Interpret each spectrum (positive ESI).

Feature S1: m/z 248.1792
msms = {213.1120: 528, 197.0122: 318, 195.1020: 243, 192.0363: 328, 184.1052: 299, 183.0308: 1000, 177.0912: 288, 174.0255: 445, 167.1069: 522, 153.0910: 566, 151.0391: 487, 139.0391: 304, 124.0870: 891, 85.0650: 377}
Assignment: Unassigned. Retention time: 1.5 min.

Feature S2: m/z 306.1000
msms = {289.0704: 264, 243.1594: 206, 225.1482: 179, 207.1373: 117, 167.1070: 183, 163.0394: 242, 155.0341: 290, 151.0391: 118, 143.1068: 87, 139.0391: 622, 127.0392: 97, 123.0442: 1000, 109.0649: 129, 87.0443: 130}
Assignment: Fragments with one fitting formula: 87.0443 C4H7O2+. Ranked ion formulas (unconfirmed): C12H20NO6S+ (score 0.39, explains 75%). Retention time: 1.6 min.

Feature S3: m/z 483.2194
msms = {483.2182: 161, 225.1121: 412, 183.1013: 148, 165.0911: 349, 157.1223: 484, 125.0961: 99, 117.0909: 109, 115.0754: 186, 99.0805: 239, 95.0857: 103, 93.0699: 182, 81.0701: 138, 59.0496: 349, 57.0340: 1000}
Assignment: Fragments with one fitting formula: 95.0857 C7H11+, 93.0699 C7H9+, 81.0701 C6H9+, 59.0496 C3H7O+, 57.0340 C3H5O+. Ranked ion formulas (unconfirmed): C19H35N2O12+ (score 0.20, explains 100%); C24H35O10+ (score 0.08, explains 100%). Retention time: 3.8 min.

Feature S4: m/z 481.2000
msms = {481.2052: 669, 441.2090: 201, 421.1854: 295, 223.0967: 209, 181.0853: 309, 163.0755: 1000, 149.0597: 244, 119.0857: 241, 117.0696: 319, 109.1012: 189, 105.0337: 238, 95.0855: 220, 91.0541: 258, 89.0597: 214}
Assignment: Fragments with one fitting formula: 119.0857 C9H11+, 117.0696 C9H9+, 109.1012 C8H13+, 95.0855 C7H11+, 91.0541 C7H7+, 89.0597 C4H9O2+. Ranked ion formulas (unconfirmed): C31H29O5+ (score 0.40, explains 90%). Retention time: 3.8 min.

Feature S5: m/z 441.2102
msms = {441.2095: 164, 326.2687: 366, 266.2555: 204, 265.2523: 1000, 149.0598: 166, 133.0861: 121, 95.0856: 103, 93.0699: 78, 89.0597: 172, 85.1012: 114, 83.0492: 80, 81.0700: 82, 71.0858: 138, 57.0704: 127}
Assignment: Fragments with one fitting formula: 95.0856 C7H11+, 93.0699 C7H9+, 89.0597 C4H9O2+, 85.1012 C6H13+, 81.0700 C6H9+, 71.0858 C5H11+, 57.0704 C4H9+. Retention time: 4.0 min.

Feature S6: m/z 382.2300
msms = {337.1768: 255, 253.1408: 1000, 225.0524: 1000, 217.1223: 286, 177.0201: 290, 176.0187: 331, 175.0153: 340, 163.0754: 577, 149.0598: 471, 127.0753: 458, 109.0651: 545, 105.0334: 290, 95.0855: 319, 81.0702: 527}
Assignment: Fragments with one fitting formula: 95.0855 C7H11+, 81.0702 C6H9+. Retention time: 4.0 min.

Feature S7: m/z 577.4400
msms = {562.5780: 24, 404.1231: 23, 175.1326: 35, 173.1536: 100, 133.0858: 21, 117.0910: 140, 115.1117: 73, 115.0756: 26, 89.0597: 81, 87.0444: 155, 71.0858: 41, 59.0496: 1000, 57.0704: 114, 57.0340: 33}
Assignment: Fragments with one fitting formula: 89.0597 C4H9O2+, 87.0444 C4H7O2+, 59.0496 C3H7O+, 57.0704 C4H9+. Retention time: 5.8 min.

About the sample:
Organism or sample type: Homo sapiens
MS platform: Q Exactive
Study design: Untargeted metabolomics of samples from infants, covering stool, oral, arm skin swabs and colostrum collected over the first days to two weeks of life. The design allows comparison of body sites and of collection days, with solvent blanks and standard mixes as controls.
Time: day 5
Method: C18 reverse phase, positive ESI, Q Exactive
Extract: ethanol-water (9:1)
Material: arm skin swab
